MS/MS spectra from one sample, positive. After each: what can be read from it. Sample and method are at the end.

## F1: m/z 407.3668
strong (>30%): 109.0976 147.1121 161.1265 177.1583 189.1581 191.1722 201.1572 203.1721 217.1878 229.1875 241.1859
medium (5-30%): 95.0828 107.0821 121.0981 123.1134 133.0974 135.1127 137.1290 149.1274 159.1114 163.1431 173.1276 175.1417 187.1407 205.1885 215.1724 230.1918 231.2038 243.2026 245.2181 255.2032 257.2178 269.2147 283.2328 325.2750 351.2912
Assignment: The ion is C30H47+. RT 17.6 min.

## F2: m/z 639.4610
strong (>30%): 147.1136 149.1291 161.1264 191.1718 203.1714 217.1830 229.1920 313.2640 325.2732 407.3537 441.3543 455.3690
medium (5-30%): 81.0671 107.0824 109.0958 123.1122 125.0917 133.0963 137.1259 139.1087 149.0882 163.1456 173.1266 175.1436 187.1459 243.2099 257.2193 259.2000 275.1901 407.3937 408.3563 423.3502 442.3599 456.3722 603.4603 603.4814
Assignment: Ion C38H64NaO6+, likely [M+Na]+ of C38H64O6; structure open. This ion alone may not settle the call. RT 17.7 min.
Assigned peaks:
  423.3502: C26H47O4+
  407.3537: C26H47O3+
  259.2000: C16H28NaO+
  139.1087: C7H16NaO+
  125.0917: C6H14NaO+

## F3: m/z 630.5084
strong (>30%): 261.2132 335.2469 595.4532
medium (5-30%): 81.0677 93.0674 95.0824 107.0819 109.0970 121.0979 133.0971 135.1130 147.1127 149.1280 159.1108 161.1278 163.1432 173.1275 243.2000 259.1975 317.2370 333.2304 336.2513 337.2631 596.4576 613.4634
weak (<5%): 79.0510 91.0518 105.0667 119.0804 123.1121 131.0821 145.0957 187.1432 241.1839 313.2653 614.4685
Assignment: Ion formula probably C39H68NO5+. Some main peaks are unassigned, so the spectrum may be mixed. RT 17.5 min.

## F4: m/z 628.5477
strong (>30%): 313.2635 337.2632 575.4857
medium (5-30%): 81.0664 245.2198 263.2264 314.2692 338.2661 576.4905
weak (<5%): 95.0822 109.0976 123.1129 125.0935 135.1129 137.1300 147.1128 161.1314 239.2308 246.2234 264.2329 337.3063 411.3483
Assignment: Ion formula probably C37H74NO6+. RT 17.7 min.

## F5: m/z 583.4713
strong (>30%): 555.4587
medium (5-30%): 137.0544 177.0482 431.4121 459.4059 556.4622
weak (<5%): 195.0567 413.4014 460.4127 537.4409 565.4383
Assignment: Ion formula probably C38H63O4+. This scan alone may not settle the call. Some main peaks are unassigned, so the spectrum may be mixed. RT 17.5 min.

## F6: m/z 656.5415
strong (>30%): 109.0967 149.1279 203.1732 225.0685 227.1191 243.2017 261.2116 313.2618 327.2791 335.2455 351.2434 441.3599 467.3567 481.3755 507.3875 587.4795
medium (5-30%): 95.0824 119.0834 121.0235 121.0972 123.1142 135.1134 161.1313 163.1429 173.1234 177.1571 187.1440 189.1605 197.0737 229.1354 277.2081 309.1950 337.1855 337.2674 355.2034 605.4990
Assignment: Ion formula probably C38H74NO7+. This scan alone may not settle the call. RT 17.5 min.

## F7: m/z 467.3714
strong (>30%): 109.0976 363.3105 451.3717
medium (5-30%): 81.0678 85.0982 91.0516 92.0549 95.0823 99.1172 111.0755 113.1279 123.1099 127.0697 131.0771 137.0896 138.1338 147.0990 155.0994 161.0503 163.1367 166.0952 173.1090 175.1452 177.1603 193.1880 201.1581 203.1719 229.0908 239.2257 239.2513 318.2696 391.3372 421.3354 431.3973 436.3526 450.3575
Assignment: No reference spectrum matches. No confident formula. Precursor loses HCl to 431.3973. By mass alone: 99.1172 C7H15+. RT 17.4 min.

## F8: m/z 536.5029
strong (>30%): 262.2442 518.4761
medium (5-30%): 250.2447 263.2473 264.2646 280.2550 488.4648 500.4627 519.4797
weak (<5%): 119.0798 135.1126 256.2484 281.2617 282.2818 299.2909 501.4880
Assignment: The ion is C34H66NO3+. This scan alone may not settle the call. Some main peaks are unassigned, so the spectrum may be mixed. RT 17.4 min.

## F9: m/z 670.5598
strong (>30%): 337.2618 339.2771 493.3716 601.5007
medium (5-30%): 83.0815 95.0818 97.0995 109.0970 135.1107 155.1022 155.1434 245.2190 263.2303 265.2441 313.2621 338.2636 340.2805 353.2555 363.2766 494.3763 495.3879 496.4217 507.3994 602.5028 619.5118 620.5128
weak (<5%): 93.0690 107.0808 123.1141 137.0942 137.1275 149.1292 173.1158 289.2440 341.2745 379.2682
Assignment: Ion formula probably C39H76NO7+. This scan alone may not settle the call. RT 17.6 min.
Assigned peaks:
  601.5007: C35H69O7+ (loss of C4H7N)
  379.2682: C19H39O7+
  173.1158: C9H17O3+
  155.1434: C10H19O+
  97.0995: C7H13+
  93.0690: C7H9+

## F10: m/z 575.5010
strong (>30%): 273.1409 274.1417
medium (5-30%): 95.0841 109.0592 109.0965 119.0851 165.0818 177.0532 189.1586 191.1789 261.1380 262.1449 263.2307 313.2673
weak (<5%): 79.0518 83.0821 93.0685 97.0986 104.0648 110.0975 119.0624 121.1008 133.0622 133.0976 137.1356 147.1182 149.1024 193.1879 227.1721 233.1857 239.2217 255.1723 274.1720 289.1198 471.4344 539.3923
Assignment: Ion formula probably C37H67O4+. This scan alone may not settle the call. Some main peaks are unassigned, so the spectrum may be mixed. RT 17.5 min.

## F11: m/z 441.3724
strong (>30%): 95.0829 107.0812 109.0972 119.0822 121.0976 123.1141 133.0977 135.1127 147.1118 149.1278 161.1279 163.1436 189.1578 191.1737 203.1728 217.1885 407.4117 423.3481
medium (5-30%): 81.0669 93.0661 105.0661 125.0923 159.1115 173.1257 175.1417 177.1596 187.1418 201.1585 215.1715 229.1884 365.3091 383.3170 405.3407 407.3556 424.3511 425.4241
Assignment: The ion is C30H49O2+. Some main peaks are unassigned, so the spectrum may be mixed. RT 17.4 min.

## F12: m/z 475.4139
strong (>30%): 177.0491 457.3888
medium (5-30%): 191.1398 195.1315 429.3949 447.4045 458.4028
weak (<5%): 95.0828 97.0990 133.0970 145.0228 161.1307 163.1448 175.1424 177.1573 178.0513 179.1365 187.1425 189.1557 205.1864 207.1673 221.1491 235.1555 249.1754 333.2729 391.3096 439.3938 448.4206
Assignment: Ion formula probably C31H55O3+. This scan alone may not settle the call. Some main peaks are unassigned, so the spectrum may be mixed. RT 17.5 min.

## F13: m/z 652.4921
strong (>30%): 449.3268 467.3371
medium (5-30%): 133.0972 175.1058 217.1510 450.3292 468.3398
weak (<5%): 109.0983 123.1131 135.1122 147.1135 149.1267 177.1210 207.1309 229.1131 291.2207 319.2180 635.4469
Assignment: Ion formula probably C41H66NO5+. This scan alone may not settle the call. RT 17.7 min.
Assigned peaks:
  449.3268: C27H45O5+

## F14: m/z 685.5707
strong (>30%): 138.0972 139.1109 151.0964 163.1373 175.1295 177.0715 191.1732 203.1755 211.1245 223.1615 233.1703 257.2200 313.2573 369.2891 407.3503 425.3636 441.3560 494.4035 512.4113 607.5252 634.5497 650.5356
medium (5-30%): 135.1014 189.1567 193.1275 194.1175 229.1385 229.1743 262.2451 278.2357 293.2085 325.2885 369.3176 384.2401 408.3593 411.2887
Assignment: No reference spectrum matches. No confident formula. Precursor loses H2O + NH3 to 650.5356, C6H6 to 607.5252. RT 17.6 min.

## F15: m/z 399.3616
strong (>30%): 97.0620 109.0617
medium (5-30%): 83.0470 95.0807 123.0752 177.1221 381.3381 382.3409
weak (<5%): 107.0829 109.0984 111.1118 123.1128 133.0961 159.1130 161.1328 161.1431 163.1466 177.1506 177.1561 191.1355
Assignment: The ion is C28H47O+. This scan alone may not settle the call. RT 17.6 min.

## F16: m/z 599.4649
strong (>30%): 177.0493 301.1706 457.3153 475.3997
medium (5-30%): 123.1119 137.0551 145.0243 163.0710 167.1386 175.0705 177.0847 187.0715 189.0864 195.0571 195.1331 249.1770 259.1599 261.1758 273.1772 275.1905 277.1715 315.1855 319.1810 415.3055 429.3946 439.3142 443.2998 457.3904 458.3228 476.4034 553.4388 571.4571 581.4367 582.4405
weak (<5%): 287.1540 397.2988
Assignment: The ion is C38H63O5+. This scan alone may not settle the call. Some main peaks are unassigned, so the spectrum may be mixed. RT 17.5 min.

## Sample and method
Species: Euphorbia cyparissias
Instrument: Maxis II q-TOF
Preparation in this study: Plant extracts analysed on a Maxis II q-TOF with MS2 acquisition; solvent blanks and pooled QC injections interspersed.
Data set: Various plant parts
MassIVE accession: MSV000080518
